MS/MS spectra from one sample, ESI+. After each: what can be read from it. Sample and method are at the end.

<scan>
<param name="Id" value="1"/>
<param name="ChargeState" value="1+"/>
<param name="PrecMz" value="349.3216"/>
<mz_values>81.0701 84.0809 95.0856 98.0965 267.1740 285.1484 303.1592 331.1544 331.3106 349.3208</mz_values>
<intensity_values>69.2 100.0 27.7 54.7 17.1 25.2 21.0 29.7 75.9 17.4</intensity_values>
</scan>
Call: By mass alone: 98.0965 C6H12N+, 95.0856 C7H11+, 84.0809 C5H10N+, 81.0701 C6H9+. Often a marker: 84.0809 (lysine or pipecolate immonium); isomers are possible. Retention 5.7 min.

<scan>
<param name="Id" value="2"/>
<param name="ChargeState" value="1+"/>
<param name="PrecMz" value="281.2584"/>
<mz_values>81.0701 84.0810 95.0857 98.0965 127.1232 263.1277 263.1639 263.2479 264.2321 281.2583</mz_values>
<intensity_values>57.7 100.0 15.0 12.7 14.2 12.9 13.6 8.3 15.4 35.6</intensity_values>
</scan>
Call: By mass alone: 127.1232 C7H15N2+, 98.0965 C6H12N+, 95.0857 C7H11+, 84.0810 C5H10N+, 81.0701 C6H9+. Often a marker: 84.0810 (lysine or pipecolate immonium); isomers are possible. Retention 5.6 min.

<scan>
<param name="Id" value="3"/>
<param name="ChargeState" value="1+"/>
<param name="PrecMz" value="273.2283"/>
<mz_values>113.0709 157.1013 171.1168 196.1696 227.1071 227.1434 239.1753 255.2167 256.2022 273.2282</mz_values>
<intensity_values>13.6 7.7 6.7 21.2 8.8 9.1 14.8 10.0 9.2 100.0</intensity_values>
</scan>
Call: By mass alone: 113.0709 C5H9N2O+. Retention 4.9 min.

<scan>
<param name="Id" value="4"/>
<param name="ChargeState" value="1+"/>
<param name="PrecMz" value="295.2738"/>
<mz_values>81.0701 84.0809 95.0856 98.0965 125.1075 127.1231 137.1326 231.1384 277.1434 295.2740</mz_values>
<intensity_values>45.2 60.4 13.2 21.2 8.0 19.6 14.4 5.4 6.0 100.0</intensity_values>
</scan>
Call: By mass alone: 137.1326 C10H17+, 127.1231 C7H15N2+, 125.1075 C7H13N2+, 98.0965 C6H12N+, 95.0856 C7H11+, 84.0809 C5H10N+, 81.0701 C6H9+. Often a marker: 84.0809 (lysine or pipecolate immonium); isomers are possible. Retention 5.2 min.

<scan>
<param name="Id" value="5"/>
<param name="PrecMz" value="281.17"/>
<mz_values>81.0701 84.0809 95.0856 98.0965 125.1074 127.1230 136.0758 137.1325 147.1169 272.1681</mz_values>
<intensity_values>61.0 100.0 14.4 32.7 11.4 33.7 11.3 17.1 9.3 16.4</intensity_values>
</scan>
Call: By mass alone: 147.1169 C11H15+, 137.1325 C10H17+, 136.0758 C8H10NO+, 127.1230 C7H15N2+, 125.1074 C7H13N2+, 98.0965 C6H12N+, 95.0856 C7H11+, 84.0809 C5H10N+, 81.0701 C6H9+. Often a marker: 84.0809 (lysine or pipecolate immonium); isomers are possible. Retention 4.0 min.

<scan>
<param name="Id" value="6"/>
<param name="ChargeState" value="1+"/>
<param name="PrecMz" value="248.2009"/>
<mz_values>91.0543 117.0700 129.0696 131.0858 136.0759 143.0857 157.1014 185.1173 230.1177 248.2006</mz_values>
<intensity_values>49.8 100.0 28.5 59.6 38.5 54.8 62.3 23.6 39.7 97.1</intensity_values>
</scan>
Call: By mass alone: 136.0759 C8H10NO+, 131.0858 C10H11+, 117.0700 C9H9+, 91.0543 C7H7+. Often a marker: 136.0759 (tyrosine immonium), 91.0543 (benzyl or tropylium); isomers are possible. Retention 5.9 min.

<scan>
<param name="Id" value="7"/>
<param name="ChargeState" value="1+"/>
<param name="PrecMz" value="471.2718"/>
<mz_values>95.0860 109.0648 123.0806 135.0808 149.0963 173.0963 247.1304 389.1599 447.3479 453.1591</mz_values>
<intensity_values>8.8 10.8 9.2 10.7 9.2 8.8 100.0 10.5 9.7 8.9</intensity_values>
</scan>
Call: By mass alone: 149.0963 C10H13O+, 135.0808 C9H11O+, 123.0806 C8H11O+, 109.0648 C7H9O+, 95.0860 C7H11+. Retention 5.2 min.

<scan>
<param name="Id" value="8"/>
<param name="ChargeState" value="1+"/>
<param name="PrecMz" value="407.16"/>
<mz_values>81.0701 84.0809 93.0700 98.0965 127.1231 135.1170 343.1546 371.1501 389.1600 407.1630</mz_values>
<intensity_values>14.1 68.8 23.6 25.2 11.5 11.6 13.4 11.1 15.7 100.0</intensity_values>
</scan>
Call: By mass alone: 135.1170 C10H15+, 127.1231 C7H15N2+, 98.0965 C6H12N+, 93.0700 C7H9+, 84.0809 C5H10N+, 81.0701 C6H9+. Often a marker: 84.0809 (lysine or pipecolate immonium); isomers are possible. Retention 5.3 min.

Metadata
Source given for the study: environmental samples
MS platform: Q Exactive
Sample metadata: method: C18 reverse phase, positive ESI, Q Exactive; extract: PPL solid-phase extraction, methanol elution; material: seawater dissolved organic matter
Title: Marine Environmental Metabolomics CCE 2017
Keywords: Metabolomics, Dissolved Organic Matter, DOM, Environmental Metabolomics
